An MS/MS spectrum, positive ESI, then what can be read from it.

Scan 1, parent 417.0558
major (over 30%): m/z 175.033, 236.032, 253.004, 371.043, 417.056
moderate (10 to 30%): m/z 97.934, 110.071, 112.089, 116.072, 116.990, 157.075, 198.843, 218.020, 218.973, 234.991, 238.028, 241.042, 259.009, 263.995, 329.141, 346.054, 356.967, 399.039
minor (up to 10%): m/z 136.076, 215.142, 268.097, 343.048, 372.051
Small ions: 157.075 C10H9N2+, 136.076 C8H10NO+, 110.071 C5H8N3+.

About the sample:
Organism: Homo sapiens
MS platform: 6545 Q-TOF LC/MS
Data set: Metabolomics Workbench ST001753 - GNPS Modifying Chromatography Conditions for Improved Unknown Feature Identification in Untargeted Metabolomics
